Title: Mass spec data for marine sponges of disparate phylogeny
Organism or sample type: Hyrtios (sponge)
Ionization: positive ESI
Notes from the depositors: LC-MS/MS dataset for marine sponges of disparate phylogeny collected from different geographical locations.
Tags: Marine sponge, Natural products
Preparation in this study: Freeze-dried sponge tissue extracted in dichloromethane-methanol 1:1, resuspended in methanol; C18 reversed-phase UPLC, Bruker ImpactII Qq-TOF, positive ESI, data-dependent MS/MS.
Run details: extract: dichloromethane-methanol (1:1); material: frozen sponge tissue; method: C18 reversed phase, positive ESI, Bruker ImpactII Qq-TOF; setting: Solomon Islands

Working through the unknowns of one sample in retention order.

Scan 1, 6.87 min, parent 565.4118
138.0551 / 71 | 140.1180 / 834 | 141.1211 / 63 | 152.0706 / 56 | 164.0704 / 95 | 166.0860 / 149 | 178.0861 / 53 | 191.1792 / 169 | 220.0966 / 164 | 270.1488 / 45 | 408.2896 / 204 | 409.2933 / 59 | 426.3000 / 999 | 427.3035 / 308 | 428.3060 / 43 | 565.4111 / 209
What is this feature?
By mass alone: 152.0706 C8H10NO2+, 138.0551 C7H8NO2+. No formula scored well. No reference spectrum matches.

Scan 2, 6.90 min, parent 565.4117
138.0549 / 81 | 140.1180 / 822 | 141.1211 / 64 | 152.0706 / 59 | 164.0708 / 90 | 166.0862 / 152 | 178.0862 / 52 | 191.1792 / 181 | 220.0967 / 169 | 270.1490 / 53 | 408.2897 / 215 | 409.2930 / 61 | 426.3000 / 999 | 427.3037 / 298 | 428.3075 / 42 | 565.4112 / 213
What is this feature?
By mass alone: 152.0706 C8H10NO2+, 138.0549 C7H8NO2+. No formula scored well. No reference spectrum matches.

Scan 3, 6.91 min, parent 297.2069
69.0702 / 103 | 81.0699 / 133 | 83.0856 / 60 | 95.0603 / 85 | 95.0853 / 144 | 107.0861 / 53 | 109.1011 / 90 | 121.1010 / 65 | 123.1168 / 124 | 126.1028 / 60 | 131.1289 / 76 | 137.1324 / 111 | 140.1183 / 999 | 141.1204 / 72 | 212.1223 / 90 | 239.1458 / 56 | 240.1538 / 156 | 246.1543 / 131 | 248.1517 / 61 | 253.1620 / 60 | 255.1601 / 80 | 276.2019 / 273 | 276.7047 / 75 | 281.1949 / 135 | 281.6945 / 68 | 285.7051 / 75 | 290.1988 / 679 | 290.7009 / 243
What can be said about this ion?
By mass alone: 137.1324 C10H17+, 131.1289 C5H15N4+, 123.1168 C9H15+, 121.1010 C9H13+, 109.1011 C8H13+, 107.0861 C8H11+, 95.0853 C7H11+, 95.0603 C5H7N2+, 83.0856 C6H11+, 81.0699 C6H9+, 69.0702 C5H9+. No formula scored well. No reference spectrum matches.

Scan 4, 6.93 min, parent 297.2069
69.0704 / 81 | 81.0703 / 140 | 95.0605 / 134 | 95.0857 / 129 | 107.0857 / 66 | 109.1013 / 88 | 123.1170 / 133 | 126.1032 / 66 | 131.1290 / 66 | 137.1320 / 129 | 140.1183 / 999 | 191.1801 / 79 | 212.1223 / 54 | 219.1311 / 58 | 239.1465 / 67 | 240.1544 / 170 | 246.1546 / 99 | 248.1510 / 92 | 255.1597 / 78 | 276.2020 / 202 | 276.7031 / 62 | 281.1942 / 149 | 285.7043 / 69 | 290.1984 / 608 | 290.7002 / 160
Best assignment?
By mass alone: 137.1320 C10H17+, 131.1290 C5H15N4+, 123.1170 C9H15+, 109.1013 C8H13+, 107.0857 C8H11+, 95.0857 C7H11+, 95.0605 C5H7N2+, 81.0703 C6H9+, 69.0704 C5H9+. No formula scored well. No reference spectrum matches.

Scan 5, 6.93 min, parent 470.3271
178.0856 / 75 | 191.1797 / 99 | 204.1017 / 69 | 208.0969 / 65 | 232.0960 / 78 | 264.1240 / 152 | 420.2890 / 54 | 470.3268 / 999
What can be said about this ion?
Ion formula probably C29H44NO4+. Estimated probability 0.68.
Assigned peaks: 178.0856 C10H12NO2+; 204.1017 C12H14NO2+; 208.0969 C11H14NO3+; 232.0960 C13H14NO3+; 420.2890 C28H38NO2+ (loss of CH6O2); 470.3268 precursor

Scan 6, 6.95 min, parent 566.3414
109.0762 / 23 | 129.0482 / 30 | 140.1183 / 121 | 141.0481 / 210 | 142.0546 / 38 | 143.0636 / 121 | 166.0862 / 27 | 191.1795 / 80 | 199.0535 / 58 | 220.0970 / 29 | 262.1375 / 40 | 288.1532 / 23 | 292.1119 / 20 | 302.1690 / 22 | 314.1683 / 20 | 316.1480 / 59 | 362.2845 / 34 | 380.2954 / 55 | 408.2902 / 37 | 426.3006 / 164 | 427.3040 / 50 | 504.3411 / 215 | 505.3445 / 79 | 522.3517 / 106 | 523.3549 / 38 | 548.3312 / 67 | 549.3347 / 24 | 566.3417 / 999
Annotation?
Neutral losses: H2O to 548.3312, CO2 to 522.3517. By mass alone: 109.0762 C6H9N2+. No formula scored well. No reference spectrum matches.

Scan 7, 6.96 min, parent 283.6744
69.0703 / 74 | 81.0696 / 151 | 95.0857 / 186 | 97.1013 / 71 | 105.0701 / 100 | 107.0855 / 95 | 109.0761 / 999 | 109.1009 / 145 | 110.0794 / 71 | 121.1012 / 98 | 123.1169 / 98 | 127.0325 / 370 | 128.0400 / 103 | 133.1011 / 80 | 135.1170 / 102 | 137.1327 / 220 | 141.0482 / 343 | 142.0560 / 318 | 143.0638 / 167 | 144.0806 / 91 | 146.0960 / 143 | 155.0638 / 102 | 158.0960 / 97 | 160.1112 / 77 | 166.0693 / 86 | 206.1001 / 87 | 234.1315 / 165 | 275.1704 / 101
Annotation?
By mass alone: 81.0696 C6H9+, 69.0703 C5H9+. No formula scored well. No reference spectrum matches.

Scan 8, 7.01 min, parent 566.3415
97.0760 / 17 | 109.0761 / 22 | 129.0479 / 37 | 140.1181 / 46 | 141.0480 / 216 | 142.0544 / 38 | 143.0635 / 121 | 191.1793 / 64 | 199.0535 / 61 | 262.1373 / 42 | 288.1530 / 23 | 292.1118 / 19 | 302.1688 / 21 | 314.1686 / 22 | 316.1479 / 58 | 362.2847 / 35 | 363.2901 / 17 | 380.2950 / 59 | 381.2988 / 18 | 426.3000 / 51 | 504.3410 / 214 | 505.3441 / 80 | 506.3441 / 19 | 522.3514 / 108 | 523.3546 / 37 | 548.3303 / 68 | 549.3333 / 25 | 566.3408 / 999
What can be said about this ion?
Neutral losses: H2O to 548.3303, CO2 to 522.3514. By mass alone: 109.0761 C6H9N2+, 97.0760 C5H9N2+. No formula scored well. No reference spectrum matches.

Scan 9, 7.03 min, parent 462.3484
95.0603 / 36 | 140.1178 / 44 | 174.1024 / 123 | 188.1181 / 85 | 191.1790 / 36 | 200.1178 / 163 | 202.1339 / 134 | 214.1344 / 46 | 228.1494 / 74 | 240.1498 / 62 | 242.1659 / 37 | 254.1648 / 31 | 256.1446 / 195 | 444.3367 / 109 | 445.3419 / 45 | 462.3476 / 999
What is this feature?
Neutral losses: H2O to 444.3367. Tentative formulas, best first: C30H44N3O+ 0.75. The first would be C30H43N3O as [M+H]+. Under C30H44N3O+: assigned ions: 444.3367 C30H42N3+, 256.1446 C15H18N3O+, 254.1648 C16H20N3+, 240.1498 C15H18N3+, 228.1494 C14H18N3+, 202.1339 C12H16N3+, 200.1178 C12H14N3+, 188.1181 C11H14N3+, 174.1024 C10H12N3+, 140.1178 C7H14N3+, 95.0603 C5H7N2+. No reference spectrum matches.

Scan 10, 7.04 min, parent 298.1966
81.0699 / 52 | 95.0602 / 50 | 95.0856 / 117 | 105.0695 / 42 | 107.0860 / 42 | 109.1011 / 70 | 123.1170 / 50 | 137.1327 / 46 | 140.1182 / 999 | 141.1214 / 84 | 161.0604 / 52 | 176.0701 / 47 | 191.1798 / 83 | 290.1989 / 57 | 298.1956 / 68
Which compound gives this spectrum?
By mass alone: 109.1011 C8H13+, 95.0856 C7H11+, 81.0699 C6H9+. No formula scored well. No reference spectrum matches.

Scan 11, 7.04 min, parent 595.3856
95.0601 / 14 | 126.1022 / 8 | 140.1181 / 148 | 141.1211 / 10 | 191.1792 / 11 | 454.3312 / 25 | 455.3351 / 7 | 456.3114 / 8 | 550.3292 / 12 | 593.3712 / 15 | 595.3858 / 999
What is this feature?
By mass alone: 126.1022 C6H12N3+, 95.0601 C5H7N2+. No formula scored well. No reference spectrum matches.

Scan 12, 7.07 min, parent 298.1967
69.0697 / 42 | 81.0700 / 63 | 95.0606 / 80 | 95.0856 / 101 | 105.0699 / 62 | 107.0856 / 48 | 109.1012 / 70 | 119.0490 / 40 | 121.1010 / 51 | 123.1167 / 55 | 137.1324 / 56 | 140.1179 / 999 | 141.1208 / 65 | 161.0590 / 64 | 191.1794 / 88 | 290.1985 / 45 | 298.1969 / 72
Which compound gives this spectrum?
By mass alone: 109.1012 C8H13+, 105.0699 C8H9+, 95.0856 C7H11+, 95.0606 C5H7N2+, 81.0700 C6H9+. No formula scored well. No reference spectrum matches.

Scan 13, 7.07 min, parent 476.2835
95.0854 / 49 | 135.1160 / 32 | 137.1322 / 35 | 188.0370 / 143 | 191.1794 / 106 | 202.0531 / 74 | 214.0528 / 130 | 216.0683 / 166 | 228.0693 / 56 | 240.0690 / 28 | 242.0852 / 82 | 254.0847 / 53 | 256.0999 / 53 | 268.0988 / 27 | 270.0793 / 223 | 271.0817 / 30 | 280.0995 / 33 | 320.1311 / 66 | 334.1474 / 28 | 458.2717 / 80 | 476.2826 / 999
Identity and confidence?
Neutral losses: H2O to 458.2717. Tentative formulas, best first: C27H42NO4S+ 0.68. Under C27H42NO4S+: fragments: 458.2717 C27H40NO3S+, 334.1474 C18H24NO3S+, 320.1311 C17H22NO3S+, 280.0995 C14H18NO3S+, 270.0793 C12H16NO4S+, 268.0988 C13H18NO3S+, 256.0999 C12H18NO3S+, 254.0847 C12H16NO3S+, 242.0852 C11H16NO3S+, 240.0690 C11H14NO3S+, 228.0693 C10H14NO3S+, 216.0683 C9H14NO3S+, 214.0528 C9H12NO3S+, 202.0531 C8H12NO3S+, 188.0370 C7H10NO3S+, 137.1322 C10H17+, 135.1160 C10H15+, 95.0854 C7H11+. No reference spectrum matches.

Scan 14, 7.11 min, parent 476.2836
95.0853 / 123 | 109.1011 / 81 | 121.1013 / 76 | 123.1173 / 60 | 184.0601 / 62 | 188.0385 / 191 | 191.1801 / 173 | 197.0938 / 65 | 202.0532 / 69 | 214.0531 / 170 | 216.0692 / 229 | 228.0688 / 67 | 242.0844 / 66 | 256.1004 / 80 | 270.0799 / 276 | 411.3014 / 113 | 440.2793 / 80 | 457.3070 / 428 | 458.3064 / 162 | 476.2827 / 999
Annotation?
By mass alone: 123.1173 C9H15+, 121.1013 C9H13+, 109.1011 C8H13+, 95.0853 C7H11+. No formula scored well. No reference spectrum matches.

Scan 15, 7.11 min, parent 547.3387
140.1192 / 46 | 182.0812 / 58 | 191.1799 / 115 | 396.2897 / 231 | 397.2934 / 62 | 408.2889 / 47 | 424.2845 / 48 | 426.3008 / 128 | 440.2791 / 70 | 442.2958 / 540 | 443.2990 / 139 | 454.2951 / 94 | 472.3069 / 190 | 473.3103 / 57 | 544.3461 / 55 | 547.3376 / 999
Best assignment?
Neutral losses: C2H5NO2 to 472.3069. Tentative formulas, best first: C30H47N2O7+ 0.12. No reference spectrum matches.

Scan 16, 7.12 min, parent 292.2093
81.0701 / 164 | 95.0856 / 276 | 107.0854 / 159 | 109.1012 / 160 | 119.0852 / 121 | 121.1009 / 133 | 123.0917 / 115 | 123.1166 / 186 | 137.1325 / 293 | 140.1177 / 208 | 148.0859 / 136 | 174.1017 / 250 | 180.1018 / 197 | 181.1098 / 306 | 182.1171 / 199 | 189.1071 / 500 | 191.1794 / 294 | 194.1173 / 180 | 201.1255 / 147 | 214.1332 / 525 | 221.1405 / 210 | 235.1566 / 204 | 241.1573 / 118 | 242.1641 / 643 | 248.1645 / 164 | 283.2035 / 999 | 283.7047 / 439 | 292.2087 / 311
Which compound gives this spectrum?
By mass alone: 140.1177 C7H14N3+, 137.1325 C10H17+, 123.1166 C9H15+, 123.0917 C7H11N2+, 121.1009 C9H13+, 119.0852 C9H11+, 109.1012 C8H13+, 107.0854 C8H11+, 95.0856 C7H11+, 81.0701 C6H9+. No formula scored well. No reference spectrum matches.

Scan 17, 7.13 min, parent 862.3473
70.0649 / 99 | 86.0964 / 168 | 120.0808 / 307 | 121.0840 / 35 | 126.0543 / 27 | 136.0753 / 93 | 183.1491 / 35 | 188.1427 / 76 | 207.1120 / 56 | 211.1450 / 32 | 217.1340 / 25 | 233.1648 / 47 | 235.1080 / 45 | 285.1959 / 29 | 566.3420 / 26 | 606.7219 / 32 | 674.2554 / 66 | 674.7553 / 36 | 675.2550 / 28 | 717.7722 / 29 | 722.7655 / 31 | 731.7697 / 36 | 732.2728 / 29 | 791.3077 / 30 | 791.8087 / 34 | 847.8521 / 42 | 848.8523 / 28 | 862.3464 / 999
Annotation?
By mass alone: 120.0808 C8H10N+, 86.0964 C5H12N+, 70.0649 C4H8N+. No formula scored well. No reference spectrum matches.

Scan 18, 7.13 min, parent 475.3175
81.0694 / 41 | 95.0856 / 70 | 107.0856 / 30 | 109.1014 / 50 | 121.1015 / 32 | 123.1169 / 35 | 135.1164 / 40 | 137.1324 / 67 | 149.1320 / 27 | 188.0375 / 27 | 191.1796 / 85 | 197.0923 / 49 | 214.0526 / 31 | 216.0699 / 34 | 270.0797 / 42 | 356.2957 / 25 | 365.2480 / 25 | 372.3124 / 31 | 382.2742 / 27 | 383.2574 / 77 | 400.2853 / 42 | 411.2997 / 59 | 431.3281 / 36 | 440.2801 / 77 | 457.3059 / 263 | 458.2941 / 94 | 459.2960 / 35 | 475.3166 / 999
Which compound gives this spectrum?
Ion formula probably C27H43N2O5+. Estimated probability 0.75.
Assigned peaks: 81.0694 C6H9+; 95.0856 C7H11+; 107.0856 C8H11+; 109.1014 C8H13+; 121.1015 C9H13+; 123.1169 C9H15+; 135.1164 C10H15+; 137.1324 C10H17+; 149.1320 C11H17+; 197.0923 C9H13N2O3+; 356.2957 C24H38NO+; 365.2480 C25H33O2+; 372.3124 C24H40N2O+•; 382.2742 C25H36NO2+ (loss of C2H7NO3); 383.2574 C25H35O3+ (loss of C2H8N2O2); 400.2853 C25H38NO3+ (loss of C2H5NO2); 411.2997 C26H39N2O2+ (loss of CH2O2 + H2O); 431.3281 C26H43N2O3+ (loss of CO2); 440.2801 C27H38NO4+ (loss of H2O + NH3); 457.3059 C27H41N2O4+ (loss of H2O); 475.3166 precursor

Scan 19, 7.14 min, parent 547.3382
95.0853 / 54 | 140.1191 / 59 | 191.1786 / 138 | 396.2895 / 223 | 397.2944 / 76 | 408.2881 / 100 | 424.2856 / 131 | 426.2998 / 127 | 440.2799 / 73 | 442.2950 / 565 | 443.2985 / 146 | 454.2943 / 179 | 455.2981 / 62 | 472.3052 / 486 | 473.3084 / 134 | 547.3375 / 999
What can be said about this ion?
Neutral losses: C2H5NO2 to 472.3052. By mass alone: 95.0853 C7H11+. Tentative formulas, best first: C30H47N2O7+ 0.39. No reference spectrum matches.
